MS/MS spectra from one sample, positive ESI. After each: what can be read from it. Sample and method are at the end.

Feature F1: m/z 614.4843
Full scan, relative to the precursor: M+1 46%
89.0604:100[C4H9O2+] 133.0860:72[C6H13O3+] 215.1891:32 98.9869:25
Annotation: Best ion formula, uncertain: C31H68NO10+. tR 6.4 min. CE 30.

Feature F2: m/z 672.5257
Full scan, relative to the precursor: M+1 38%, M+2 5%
89.0603:100[C4H9O2+] 133.0860:72[C6H13O3+] 177.1119:14[C8H17O4+] 497.1559:14 145.9940:13 253.0564:13[C8H13O9+] 80.0469:12
Annotation: C34H74NO11+; most likely C34H70O11 as [M+NH4]+. No structure assigned. Likely class: Organooxygen compounds. tR 6.4 min. CE 30.
Possible structures for C34H70O11 [M+NH4]+ (probability): CCCCCCCCCCCCCCOCCOCCOCCOCCOCCOCCOCCOCCOCCOCCO (28%) | CCCCCCCCCCCCC(C)OCCOCCOCCOCCOCCOCCOCCOCCOCCOCCO (in silico) (5%) | other (67%)

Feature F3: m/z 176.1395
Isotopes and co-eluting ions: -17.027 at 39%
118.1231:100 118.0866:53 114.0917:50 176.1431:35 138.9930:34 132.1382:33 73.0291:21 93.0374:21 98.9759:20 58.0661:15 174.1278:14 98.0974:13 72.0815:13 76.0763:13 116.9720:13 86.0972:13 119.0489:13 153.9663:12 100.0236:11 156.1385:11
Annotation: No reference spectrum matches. Ranked ion formulas (unconfirmed): C7H18N3O2+ 0.13. Low-mass fragments fit 118.1231 C6H16NO+, 118.0866 C5H12NO2+, 114.0917 C6H12NO+, 98.0974 C6H12N+, 86.0972 C5H12N+, 76.0763 C3H10NO+, 73.0291 C3H5O2+, 72.0815 C4H10N+. tR 6.5 min. CE 30.

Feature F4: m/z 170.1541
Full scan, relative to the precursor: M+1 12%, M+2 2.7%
170.1539:100[C10H20NO+ precursor] 86.0971:62[C5H12N+] 141.1274:62[C9H17O+] 111.0921:60 123.1171:57[C9H15+] 72.0816:54[C4H10N+] 71.0863:53[C5H11+] 100.1126:48[C6H14N+] 83.0862:22[C6H11+] 110.0968:18[C7H12N+] 84.0815:16[C5H10N+] 89.0715:15 70.0660:15[C4H8N+] 72.0452:9[C3H6NO+] 55.0552:9[C4H7+] 167.1540:9 112.1124:9[C7H14N+] 98.0969:8[C6H12N+] 57.0708:7[C4H9+] 99.0923:7 142.1309:7 124.1205:6 112.0955:5 132.1384:5[C7H18NO+] 69.0707:5[C5H9+] 112.0759:4[C6H10NO+] 58.0659:4[C3H8N+] 101.1159:4 128.9536:4 68.0505:4[C4H6N+] 128.1073:3[C7H14NO+] 127.1227:3 87.1003:3 56.0504:3[C3H6N+] 113.1077:3 81.0705:3[C6H9+]
Annotation: C10H20NO+; most likely C10H19NO as [M+H]+. No structure assigned. tR 6.5 min. CE 30.

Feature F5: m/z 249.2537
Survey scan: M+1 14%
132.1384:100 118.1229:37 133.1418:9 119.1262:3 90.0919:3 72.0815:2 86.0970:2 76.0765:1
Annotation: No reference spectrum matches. Formula: undetermined. Low-mass fragments fit 132.1384 C7H18NO+, 118.1229 C6H16NO+. tR 6.4 min. CE 30.

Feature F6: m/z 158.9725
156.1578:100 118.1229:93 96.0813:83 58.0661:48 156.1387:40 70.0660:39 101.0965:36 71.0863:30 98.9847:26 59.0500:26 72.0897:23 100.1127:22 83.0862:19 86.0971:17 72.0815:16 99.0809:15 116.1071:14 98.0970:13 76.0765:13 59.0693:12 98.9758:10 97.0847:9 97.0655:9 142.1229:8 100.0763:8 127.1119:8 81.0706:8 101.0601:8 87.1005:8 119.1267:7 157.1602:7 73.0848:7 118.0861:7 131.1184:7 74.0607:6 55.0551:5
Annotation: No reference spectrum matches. Formula: undetermined. The spectrum may be mixed. tR 6.4 min. CE 30.

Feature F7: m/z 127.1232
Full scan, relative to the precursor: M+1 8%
127.1231:100[C7H15N2+ precursor] 58.0660:87[C3H8N+] 70.0659:21[C4H8N+] 88.1127:18[C5H14N+] 56.0504:18[C3H6N+] 125.1075:6 72.0816:4[C4H10N+] 99.0810:3 59.0694:3 110.0968:3 84.0815:2 124.1122:2 86.0971:2 82.0658:1 69.0707:1 88.0765:1 71.0693:1 125.0708:1
Annotation: C7H15N2+; most likely C7H14N2 as [M+H]+. No structure assigned. tR 6.5 min. CE 30.

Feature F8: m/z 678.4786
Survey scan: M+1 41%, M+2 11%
89.0605:100[C4H9O2+] 133.0858:72[C6H13O3+] 92.0777:54 247.2053:36 85.1018:29[C6H13+] 342.3181:24[C24H40N+]
Annotation: Best ion formula, uncertain: C35H68NO11+. tR 6.4 min. CE 30.

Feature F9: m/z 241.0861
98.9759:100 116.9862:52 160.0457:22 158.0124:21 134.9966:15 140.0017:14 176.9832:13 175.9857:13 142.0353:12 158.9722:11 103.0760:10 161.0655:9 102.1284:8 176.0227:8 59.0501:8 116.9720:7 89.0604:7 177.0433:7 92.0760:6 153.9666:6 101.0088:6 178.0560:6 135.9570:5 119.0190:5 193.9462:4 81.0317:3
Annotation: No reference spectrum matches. Formula: undetermined. Low-mass fragments fit 103.0760 C5H11O2+, 102.1284 C6H16N+, 89.0604 C4H9O2+. The spectrum may be mixed. tR 6.4 min. CE 30.

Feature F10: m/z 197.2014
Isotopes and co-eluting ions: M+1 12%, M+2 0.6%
197.2012:100[C12H25N2+ precursor] 100.1126:25[C6H14N+] 71.0863:24[C5H11+] 98.0969:15[C6H12N+] 176.9831:12 127.1231:11[C7H15N2+] 98.9759:11 175.9852:11 158.9725:6 116.9861:6 114.9830:5 116.9725:5 153.9668:4 157.9747:3 135.9567:3 83.0862:3[C6H11+] 134.9965:2 101.1158:2 195.1852:2 131.9955:2 132.9931:2 141.1385:2[C8H17N2+] 72.0897:1 155.1543:1[C9H19N2+] 58.0659:1[C3H8N+] 128.1267:1 99.1002:1 55.0550:1 152.9691:1 139.1231:1 74.0972:1 134.9591:1 128.0005:1 100.0759:1 81.0707:1 140.0024:1
Annotation: Best ion formula, uncertain: C12H25N2+. This spectrum alone may not be enough to confirm it. tR 6.4 min. CE 30.

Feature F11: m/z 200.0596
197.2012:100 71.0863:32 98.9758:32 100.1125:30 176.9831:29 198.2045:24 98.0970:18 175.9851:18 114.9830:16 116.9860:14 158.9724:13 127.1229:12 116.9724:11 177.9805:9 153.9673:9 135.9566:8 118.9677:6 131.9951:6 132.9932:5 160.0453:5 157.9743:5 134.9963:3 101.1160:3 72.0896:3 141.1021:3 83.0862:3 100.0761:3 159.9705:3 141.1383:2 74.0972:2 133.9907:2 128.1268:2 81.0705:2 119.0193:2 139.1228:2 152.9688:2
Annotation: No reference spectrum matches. Formula: undetermined. Low-mass fragments fit 71.0863 C5H11+. The spectrum may be mixed. tR 6.5 min. CE 30.

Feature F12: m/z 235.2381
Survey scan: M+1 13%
118.1229:100[C6H16NO+] 132.1384:13[C7H18NO+] 119.1263:7 76.0765:3 58.0660:1 104.1074:1 133.1417:1
Annotation: Best ion formula, uncertain: C12H31N2O2+. This spectrum alone may not be enough to confirm it. tR 6.4 min. CE 30.

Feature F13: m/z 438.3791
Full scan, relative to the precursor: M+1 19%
89.0604:100 133.0858:84 92.0780:46 239.1498:35[C10H23O6+] 59.0614:35 88.1127:32 192.9717:23 117.0309:20 57.0707:19[C4H9+]
Annotation: Best ion formula, uncertain: C23H52NO6+. tR 6.4 min. CE 30.

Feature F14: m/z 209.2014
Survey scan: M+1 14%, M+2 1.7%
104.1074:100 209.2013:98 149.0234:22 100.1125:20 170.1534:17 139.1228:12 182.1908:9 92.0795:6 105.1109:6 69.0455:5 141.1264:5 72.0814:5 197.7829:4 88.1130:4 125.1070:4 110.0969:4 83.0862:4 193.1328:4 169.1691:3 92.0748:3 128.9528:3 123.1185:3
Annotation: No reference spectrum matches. Formula: undetermined. Low-mass fragments fit 100.1125 C6H14N+, 69.0455 C3H5N2+. tR 6.5 min. CE 30.

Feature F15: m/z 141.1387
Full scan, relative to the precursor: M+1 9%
141.1386:100[C8H17N2+ precursor] 58.0660:52[C3H8N+] 102.1282:24[C6H16N+] 72.0816:20[C4H10N+] 84.0814:13[C5H10N+] 56.0504:10[C3H6N+] 139.1229:6 70.0659:5[C4H8N+] 57.0708:4[C4H9+] 60.0817:4[C3H10N+] 86.0971:3[C5H12N+] 102.0918:2 124.1123:2 59.0694:2 83.0499:2 55.0551:2 82.0659:1 67.0551:1 113.0961:1 61.0292:1 83.0862:1 100.1124:1 73.0850:1 116.9721:1 101.0966:1 85.0848:1 138.1281:1 60.0453:1 71.0613:1 98.0968:1 72.0451:1 81.0706:1
Annotation: C8H17N2+; most likely C8H16N2 as [M+H]+. No structure assigned. tR 6.4 min. CE 30.

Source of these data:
Source: Homo sapiens
Mass spectrometer: Thermo Q Exactive Orbitrap
Study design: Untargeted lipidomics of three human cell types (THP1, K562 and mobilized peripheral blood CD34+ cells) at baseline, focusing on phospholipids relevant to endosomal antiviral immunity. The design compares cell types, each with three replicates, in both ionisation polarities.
Sample metadata: strain: THP1; material: cultured cells; genotype: IFITM3 overexpression; group: THP1 Oe-IFITM3; chromatography: Reversed phase; ACQUITY UPLC HSS T3 (150 x 2.1mm,1.8um)
Dataset: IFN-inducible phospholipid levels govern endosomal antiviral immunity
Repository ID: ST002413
